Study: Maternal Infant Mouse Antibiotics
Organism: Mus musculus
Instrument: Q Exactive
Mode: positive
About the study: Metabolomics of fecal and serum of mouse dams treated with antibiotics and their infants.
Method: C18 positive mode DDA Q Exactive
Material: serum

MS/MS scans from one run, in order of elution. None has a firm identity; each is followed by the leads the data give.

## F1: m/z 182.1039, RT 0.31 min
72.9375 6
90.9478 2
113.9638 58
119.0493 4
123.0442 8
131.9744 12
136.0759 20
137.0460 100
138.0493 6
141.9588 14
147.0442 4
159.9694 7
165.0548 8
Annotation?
Losses from the precursor: C2H7N to 137.0460. Small ions: 137.0460 C5H5N4O+, 136.0759 C8H10NO+, 123.0442 C7H7O2+. Commonly read as 136.0759 (tyrosine immonium), though other structures fit. No confident formula. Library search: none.

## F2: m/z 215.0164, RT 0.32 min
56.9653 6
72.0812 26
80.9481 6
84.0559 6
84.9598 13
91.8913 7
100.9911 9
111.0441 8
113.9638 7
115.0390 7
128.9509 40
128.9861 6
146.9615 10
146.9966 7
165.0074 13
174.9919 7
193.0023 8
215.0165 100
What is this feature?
Tentative composition C6H8NaO7+. This scan alone may not settle the call.

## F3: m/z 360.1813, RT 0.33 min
105.0337 38 = C7H5O+
106.0369 3
112.0507 12
163.0756 100 = C10H11O2+
164.0789 11
169.0949 3
190.0613 4
226.0829 4
What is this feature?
Tentatively Di(propylene glycol) dibenzoate, CC(COCC(C)OC(=O)c1ccccc1)OC(=O)c1ccccc1 or a related isomer (C20H22O5, [M+NH4]+). Class: Benzene and substituted derivatives. This scan alone may not settle the call. Estimated probability 0.61.
Possible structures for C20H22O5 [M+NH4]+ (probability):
  Di(propylene glycol) dibenzoate, CC(COCC(C)OC(=O)c1ccccc1)OC(=O)c1ccccc1, p=0.29
  2-(2-benzoyloxypropoxy)propyl benzoate, CC(COC(=O)c1ccccc1)OCC(C)OC(=O)c1ccccc1, p=0.15
  2-(1-benzoyloxypropan-2-yloxy)propyl benzoate, CC(COC(=O)c1ccccc1)OC(C)COC(=O)c1ccccc1, p=0.08
  3-(3-benzoyloxypropoxy)propyl benzoate, O=C(OCCCOCCCOC(=O)c1ccccc1)c1ccccc1, p=0.04
  not listed, p=0.44

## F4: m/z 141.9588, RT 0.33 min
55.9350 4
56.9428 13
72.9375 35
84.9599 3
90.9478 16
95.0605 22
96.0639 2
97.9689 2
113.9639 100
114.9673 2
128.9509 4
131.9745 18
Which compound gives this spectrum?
Likely inorganic or metal-containing ion. Estimated probability 0.80.

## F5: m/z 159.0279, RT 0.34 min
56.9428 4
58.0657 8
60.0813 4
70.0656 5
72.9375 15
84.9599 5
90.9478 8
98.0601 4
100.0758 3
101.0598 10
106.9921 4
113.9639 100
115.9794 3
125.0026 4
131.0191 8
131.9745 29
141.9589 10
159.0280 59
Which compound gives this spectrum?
Likely inorganic or metal-containing ion. Estimated probability 0.80.

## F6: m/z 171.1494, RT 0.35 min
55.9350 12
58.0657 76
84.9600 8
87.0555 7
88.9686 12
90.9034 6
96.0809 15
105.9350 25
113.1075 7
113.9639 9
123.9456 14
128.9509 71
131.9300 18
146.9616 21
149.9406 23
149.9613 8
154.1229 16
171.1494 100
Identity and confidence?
Ion formula C9H19N2O+; adduct and structure open. This scan alone may not settle the call.

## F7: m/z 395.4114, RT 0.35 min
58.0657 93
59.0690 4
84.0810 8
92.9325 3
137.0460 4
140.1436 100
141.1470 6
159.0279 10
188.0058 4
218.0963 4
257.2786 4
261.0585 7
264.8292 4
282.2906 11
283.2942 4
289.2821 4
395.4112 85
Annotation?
Small ions: 140.1436 C9H18N+, 84.0810 C5H10N+, 58.0657 C3H8N+. Tentative formulas, best first: C24H51N4+ (50% of fragment height). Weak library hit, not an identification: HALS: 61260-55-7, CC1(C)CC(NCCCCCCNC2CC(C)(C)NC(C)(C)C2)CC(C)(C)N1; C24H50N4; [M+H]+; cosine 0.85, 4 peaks.

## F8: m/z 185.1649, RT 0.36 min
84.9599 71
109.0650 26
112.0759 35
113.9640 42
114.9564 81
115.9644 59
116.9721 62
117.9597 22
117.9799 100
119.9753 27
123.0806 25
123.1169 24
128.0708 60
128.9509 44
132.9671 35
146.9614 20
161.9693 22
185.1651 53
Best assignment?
Ion formula C10H21N2O+; adduct and structure open. This scan alone may not settle the call. Some main peaks are unassigned, so the spectrum may be mixed.

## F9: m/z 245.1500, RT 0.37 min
86.0602 7 = C4H8NO+
86.0966 52 = C5H12N+
87.1000 2
132.0658 100 = C5H10NO3+
133.0691 6
135.9457 2
161.9610 4
245.1499 10 = C11H21N2O4+ (precursor)
What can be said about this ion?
[M+H]+ of C11H20N2O4; probably CC(C)CC(N)C(=O)N1CC(O)CC1C(=O)O or a near isomer. Class: Carboxylic acids and derivatives. Estimated probability 0.70.
Possible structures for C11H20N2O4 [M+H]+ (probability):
  CC(C)CC(N)C(=O)N1CC(O)CC1C(=O)O, p=0.70
  isoleucyl-hydroxyproline, CCC(C)C(N)C(=O)N1CC(O)CC1C(=O)O, p=0.13
  not listed, p=0.17

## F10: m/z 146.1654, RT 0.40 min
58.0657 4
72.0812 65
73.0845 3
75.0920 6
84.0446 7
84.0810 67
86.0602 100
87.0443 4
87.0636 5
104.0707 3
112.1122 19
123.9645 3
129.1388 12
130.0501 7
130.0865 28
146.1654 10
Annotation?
[M+H]+ of C7H19N3, probably spermidine, NCCCCNCCCN. Some main peaks are unassigned, so the spectrum may be mixed.

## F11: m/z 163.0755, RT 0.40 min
57.0704 2
58.0656 2
60.0813 4
84.9599 5
85.0286 8 = C4H5O2+
87.0441 3
95.0493 3
103.0391 10
105.0337 100 = C7H5O+
106.0370 7
116.0709 5
116.9518 3
119.9754 3
123.0445 3
127.0756 11
128.9509 8
147.0477 5
163.0756 24 = C10H11O2+ (precursor)
Best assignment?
Tentatively Benzoylacetone, CC(=O)CC(=O)c1ccccc1 or a related isomer (C10H10O2, [M+H]+). Estimated probability 0.52.
Possible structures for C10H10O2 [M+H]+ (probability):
  Benzoylacetone, CC(=O)CC(=O)c1ccccc1, p=0.44
  not listed, p=0.56

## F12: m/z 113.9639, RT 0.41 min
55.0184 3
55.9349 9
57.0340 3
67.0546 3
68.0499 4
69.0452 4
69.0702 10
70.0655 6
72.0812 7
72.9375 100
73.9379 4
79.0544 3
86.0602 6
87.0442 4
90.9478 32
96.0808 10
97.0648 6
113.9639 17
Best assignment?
Likely iron adduct ion: FeC2H4NO+. Estimated probability 0.97.

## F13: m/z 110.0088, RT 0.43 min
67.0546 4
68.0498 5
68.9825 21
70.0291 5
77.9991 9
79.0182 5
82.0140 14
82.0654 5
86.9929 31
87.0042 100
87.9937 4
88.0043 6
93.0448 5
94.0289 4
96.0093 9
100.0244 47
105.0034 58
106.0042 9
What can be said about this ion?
Likely magnesium adduct ion: MgC3H4NO2+. Estimated probability 0.96.

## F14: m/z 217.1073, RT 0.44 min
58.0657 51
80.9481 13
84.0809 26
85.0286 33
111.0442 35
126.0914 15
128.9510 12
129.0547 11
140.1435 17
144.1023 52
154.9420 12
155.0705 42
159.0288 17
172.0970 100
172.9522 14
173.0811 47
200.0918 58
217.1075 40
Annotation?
Small ions: 173.0811 C8H13O4+, 172.0970 C8H14NO3+, 159.0288 C6H7O5+, 155.0705 C8H11O3+, 144.1023 C7H14NO2+, 129.0547 C6H9O3+, 126.0914 C7H12NO+, 111.0442 C6H7O2+, 85.0286 C4H5O2+, 84.0809 C5H10N+, 58.0657 C3H8N+. Commonly read as 84.0809 (lysine or pipecolate immonium), though other structures fit. No confident formula. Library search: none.

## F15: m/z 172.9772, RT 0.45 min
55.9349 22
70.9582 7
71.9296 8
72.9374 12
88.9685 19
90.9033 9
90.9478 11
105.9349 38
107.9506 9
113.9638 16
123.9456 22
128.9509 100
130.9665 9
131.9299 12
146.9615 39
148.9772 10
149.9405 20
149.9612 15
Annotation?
Likely inorganic or metal-containing ion. Estimated probability 0.80.

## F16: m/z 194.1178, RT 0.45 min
58.0656 19 = C3H8N+
89.0598 14
126.9720 3
131.9512 5
133.0861 3
135.0442 58 = C8H7O2+
136.0477 4
140.9514 2
142.9784 3
149.9619 5
154.9418 3
170.9143 7
170.9732 4
172.9526 8
172.9776 6
178.0871 2 = C10H12NO2+
188.9246 14
194.1178 100 = C11H16NO2+ (precursor)
What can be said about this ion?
Tentative composition C11H16NO2+. Estimated probability 0.66.
Possible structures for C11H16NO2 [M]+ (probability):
  (3-carboxyphenyl)methyl-trimethylazanium, C[N+](C)(C)Cc1cccc(C(=O)O)c1, p=0.36
  (4-carboxyphenyl)methyl-trimethylazanium, C[N+](C)(C)Cc1ccc(C(=O)O)cc1, p=0.05
  not listed, p=0.59

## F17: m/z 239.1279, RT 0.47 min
58.0657 5
59.0483 5 = C3H7O+
59.0497 30 = C3H7O+
73.0287 5 = C3H5O2+
89.0598 8 = C4H9O2+
91.0543 5 = C7H7+
101.0598 27 = C5H9O2+
105.0336 100 = C7H5O+
106.0369 7
137.0601 7 = C8H9O2+
149.0600 52 = C9H9O2+
150.0631 5
163.0755 62 = C10H11O2+
169.0190 5
181.0497 9 = C9H9O4+
193.9302 10
211.9409 6
215.9118 6
Which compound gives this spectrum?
Tentative composition C13H19O4+. Estimated probability 0.71.

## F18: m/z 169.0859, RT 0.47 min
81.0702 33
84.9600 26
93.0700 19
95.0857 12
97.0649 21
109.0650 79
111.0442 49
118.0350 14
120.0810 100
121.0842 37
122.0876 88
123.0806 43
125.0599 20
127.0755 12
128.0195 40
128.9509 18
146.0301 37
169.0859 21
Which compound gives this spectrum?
Losses from the precursor: C2H2O to 127.0755, CH2O2 to 123.0806, C2H4O2 to 109.0650, C2H2O3 to 95.0857. Small ions: 127.0755 C7H11O2+, 125.0599 C7H9O2+, 123.0806 C8H11O+, 120.0810 C8H10N+, 111.0442 C6H7O2+, 109.0650 C7H9O+, 97.0649 C6H9O+, 95.0857 C7H11+, 93.0700 C7H9+, 81.0702 C6H9+. Commonly read as 120.0810 (phenylalanine immonium), though other structures fit. No confident formula. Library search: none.

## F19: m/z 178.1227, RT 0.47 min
58.0657 21 = C3H8N+
73.0288 14
90.9479 7
91.0544 8 = C7H7+
105.0337 76 = C7H5O+
113.9638 9
115.9796 10
119.0493 36 = C8H7O+
131.9744 34
132.9694 7
149.9852 10
154.9420 11
159.9696 6
160.0759 25
161.0793 8
162.0917 9 = C10H12NO+
172.9524 21
178.1229 100 = C11H16NO+ (precursor)
What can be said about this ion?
Tentative composition C11H16NO+. Estimated probability 0.66.
Possible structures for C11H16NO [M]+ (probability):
  trimethyl(phenacyl)azanium, C[N+](C)(C)CC(=O)c1ccccc1, p=0.10
  not listed, p=0.90

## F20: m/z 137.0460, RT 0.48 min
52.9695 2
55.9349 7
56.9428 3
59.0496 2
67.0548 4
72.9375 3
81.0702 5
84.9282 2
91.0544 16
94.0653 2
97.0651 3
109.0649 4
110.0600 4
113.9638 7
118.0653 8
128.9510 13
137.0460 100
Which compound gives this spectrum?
Tentative composition C5H5N4O+. This scan alone may not settle the call.

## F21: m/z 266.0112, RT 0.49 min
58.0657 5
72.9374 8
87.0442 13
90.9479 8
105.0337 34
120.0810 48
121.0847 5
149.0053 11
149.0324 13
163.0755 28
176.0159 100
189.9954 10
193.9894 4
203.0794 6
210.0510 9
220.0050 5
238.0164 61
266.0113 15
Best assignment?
Likely iron adduct ion: FeC10H12NO4+. Estimated probability 0.73.

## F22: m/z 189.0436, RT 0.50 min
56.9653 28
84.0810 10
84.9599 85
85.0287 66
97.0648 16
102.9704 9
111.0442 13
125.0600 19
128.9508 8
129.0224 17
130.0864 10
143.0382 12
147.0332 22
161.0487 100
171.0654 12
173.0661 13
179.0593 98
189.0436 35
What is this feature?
Likely calcium adduct ion: CaC6H13O4+. Estimated probability 0.60.

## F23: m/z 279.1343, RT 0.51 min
56.0500 2
57.0704 4
84.0445 3
86.0602 10 = C4H8NO+
104.0529 9
120.0810 80 = C8H10N+
121.0844 6
132.0657 100 = C5H10NO3+
133.0320 9
133.0690 4
149.0235 9 = C8H5O3+
150.0586 12
279.1346 11 = C14H19N2O4+ (precursor)
What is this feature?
[M+H]+ of C14H18N2O4; probably NC(Cc1ccccc1)C(=O)N1CC(O)CC1C(=O)O or a near isomer. Class: Carboxylic acids and derivatives. Estimated probability 0.73.
Possible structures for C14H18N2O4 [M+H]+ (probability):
  NC(Cc1ccccc1)C(=O)N1CC(O)CC1C(=O)O, p=0.73
  not listed, p=0.27

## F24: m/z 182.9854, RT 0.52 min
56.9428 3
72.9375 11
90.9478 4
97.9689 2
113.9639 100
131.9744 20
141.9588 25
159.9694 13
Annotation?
Likely inorganic or metal-containing ion. Estimated probability 0.80.

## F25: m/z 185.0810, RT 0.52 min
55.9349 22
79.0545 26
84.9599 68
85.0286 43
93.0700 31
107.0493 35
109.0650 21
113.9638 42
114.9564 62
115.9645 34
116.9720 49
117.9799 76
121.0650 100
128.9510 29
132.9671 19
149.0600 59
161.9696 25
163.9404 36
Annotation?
Tentative composition C9H13O4+. Possibly formed in the source. Some main peaks are unassigned, so the spectrum may be mixed.
